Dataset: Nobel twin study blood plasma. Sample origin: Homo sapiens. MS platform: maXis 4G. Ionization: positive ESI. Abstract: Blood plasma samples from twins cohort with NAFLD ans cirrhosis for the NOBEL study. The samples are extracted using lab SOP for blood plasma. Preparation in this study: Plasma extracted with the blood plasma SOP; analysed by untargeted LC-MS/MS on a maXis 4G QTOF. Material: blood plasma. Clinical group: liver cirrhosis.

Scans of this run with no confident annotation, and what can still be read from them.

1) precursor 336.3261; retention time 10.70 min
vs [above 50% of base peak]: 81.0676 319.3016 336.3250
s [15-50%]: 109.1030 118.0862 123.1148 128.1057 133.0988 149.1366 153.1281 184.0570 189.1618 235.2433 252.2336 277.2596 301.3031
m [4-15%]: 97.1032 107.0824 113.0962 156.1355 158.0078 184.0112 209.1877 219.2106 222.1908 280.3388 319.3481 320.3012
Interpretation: Best ion formula, uncertain: C22H42NO+. Much of the strong signal is not assigned to this ion.

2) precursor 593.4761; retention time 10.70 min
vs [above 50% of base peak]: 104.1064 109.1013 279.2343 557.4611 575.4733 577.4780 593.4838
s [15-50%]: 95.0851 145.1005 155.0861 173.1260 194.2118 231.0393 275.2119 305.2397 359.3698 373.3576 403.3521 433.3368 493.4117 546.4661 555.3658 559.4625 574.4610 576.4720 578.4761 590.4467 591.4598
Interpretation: Ion formula C36H65O6+; adduct and structure open. A better scan would help confirm this.

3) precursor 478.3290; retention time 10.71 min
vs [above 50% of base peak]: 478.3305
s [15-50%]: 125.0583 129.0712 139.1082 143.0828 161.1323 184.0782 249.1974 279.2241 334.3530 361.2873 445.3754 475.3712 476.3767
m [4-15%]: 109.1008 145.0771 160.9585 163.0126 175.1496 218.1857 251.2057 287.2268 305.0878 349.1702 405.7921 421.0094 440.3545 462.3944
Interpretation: Best ion formula, uncertain: C24H49NO6P+. This spectrum alone may not be enough to confirm it. Much of the strong signal is not assigned to this ion.

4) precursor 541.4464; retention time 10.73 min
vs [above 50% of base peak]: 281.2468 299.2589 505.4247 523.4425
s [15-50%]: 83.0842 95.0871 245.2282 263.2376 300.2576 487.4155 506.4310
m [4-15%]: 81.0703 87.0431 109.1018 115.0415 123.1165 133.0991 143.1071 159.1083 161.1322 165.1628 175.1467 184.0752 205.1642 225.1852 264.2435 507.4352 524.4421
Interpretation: C32H61O6+; most likely C32H60O6 as [M+H]+. No structure assigned. Confidence 0.74.
Annotated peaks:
- 81.0703 C6H9+
- 87.0431 C4H7O2+
- 109.1018 C8H13+
- 123.1165 C9H15+
- 143.1071 C8H15O2+
- 161.1322 C12H17+
- 165.1628 C12H21+
- 225.1852 C14H25O2+
- 263.2376 C18H31O+
- 281.2468 C18H33O2+
- 299.2589 C18H35O3+
- 487.4155 C32H55O3+ (loss of 3 H2O)
- 505.4247 C32H57O4+ (loss of 2 H2O)
- 506.4310 C32H58O4+•

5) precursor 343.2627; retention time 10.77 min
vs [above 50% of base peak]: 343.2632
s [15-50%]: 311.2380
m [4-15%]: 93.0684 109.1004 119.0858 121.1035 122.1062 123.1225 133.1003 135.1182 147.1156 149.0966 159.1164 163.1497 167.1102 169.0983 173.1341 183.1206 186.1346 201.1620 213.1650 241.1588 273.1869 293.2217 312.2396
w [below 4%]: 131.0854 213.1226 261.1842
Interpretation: Best ion formula, uncertain: C23H35O2+.

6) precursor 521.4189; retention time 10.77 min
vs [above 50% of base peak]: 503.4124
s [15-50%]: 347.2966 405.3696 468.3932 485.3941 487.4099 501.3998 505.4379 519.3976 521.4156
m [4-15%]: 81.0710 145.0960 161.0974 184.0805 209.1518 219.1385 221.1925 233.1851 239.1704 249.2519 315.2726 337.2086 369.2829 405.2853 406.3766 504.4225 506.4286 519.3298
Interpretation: Ion formula C32H57O5+; adduct and structure open. A better scan would help confirm this.

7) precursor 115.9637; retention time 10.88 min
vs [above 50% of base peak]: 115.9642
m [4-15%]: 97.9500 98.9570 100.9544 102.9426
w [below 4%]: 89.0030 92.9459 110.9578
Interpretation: Likely inorganic or metal-containing ion. Confidence 0.80.

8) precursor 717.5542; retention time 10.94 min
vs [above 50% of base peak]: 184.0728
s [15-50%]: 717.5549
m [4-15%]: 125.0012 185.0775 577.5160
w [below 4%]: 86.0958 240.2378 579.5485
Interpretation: Best ion formula, uncertain: C39H78N2O7P+.
Annotated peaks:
- 184.0728 C5H15NO4P+
- 717.5549 C39H78N2O7P+ precursor
